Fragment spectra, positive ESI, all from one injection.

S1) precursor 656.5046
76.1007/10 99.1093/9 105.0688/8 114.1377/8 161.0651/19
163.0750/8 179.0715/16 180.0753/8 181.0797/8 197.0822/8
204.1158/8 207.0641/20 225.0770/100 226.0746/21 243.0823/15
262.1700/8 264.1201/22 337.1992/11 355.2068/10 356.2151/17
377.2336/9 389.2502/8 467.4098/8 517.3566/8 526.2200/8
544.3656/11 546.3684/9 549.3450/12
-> Best ion formula, uncertain: C37H70NO8+. This scan alone may not settle the call. Confidence 0.67. RT 701 s.
Peak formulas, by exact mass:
- m/z 105.0688 C8H9+
- m/z 163.0750 C10H11O2+
- m/z 179.0715 C13H9N+•
- m/z 207.0641 C11H11O4+
- m/z 225.0770 C11H13O5+
- m/z 337.1992 C19H29O5+
- m/z 389.2502 C20H37O7+
- m/z 467.4098 C29H55O4+

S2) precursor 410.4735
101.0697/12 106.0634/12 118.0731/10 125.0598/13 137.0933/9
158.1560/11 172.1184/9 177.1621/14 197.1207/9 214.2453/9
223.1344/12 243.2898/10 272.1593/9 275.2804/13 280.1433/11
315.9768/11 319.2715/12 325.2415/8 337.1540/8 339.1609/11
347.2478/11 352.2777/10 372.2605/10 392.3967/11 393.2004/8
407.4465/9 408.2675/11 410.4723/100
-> Best ion formula, uncertain: C28H60N+. This scan alone may not settle the call. Some main peaks are unassigned, so the spectrum may be mixed. RT 754 s.

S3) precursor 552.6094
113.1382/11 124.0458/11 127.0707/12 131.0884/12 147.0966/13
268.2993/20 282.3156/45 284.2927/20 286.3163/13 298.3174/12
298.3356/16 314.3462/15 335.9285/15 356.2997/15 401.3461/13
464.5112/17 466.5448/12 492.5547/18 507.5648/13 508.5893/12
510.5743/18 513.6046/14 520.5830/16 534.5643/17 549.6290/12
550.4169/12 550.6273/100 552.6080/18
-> Best ion formula, uncertain: C37H78NO+. This scan alone may not settle the call. Some main peaks are unassigned, so the spectrum may be mixed. RT 765 s.

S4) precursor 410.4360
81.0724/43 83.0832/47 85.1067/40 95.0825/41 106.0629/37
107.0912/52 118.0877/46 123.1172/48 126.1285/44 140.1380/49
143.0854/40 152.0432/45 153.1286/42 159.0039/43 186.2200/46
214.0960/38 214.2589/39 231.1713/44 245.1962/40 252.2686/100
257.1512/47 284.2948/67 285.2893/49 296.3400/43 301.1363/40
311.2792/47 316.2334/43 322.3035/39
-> Best ion formula, uncertain: C27H56NO+. RT 691 s.

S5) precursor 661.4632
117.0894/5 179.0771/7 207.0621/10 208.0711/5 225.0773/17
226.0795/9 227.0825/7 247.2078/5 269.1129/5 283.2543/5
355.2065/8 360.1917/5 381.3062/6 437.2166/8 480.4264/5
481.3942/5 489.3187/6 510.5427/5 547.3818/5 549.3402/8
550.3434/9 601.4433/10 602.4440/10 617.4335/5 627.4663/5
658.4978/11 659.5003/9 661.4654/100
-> Best ion formula, uncertain: C37H66NaO8+. This ion alone may not settle the call. RT 701 s.

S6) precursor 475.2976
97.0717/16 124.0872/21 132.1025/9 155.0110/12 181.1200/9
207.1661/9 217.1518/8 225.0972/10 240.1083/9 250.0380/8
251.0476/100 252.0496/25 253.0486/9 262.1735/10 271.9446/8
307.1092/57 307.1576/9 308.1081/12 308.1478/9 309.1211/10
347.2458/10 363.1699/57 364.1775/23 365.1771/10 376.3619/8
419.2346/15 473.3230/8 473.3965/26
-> Best ion formula, uncertain: C28H44O4P+. RT 645 s.

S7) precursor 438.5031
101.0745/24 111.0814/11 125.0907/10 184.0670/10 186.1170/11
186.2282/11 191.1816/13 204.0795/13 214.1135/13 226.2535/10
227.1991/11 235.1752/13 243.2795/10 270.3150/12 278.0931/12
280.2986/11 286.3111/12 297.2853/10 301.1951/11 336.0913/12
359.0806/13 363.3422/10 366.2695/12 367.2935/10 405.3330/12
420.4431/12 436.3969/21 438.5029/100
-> Best ion formula, uncertain: C30H64N+. This scan alone may not settle the call. Some main peaks are unassigned, so the spectrum may be mixed. RT 770 s.

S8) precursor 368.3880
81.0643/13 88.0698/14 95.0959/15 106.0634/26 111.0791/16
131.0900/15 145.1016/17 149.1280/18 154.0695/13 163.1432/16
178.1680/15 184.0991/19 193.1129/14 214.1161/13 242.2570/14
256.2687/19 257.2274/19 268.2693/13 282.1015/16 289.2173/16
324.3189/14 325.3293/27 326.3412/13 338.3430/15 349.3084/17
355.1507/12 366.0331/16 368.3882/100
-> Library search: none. Formula: undetermined. Precursor loses C3H6 to 326.3412. Low-mass fragments fit 163.1432 C7H19N2O2+, 145.1016 C11H13+. RT 715 s.

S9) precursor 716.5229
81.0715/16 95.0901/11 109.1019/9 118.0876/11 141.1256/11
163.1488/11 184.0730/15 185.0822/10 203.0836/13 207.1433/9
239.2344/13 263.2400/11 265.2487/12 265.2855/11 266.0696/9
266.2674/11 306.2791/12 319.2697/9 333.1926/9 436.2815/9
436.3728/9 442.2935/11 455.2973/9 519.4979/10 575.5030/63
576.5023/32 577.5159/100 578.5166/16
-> Best ion formula, uncertain: C39H75NO8P+. Likely class: Glycerophospholipids. Confidence 0.81. RT 660 s.
Peak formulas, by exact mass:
- m/z 109.1019 C8H13+
- m/z 163.1488 C12H19+
- m/z 184.0730 C5H15NO4P+
- m/z 306.2791 C20H36NO+
- m/z 436.2815 C21H43NO6P+
- m/z 442.2935 C20H45NO7P+
- m/z 575.5030 C37H67O4+
- m/z 577.5159 C37H69O4+

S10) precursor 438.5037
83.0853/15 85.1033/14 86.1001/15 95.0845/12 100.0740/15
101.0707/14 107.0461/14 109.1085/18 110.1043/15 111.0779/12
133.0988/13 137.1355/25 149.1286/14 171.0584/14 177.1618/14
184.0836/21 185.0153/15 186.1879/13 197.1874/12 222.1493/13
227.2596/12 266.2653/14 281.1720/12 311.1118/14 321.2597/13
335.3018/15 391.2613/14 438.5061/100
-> Best ion formula, uncertain: C30H64N+. This scan alone may not settle the call. Some main peaks are unassigned, so the spectrum may be mixed. RT 647 s.

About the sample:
Instrument: maXis
Sample: run type: medium control
Study: Bicarbonate and Pseudomonas 3D
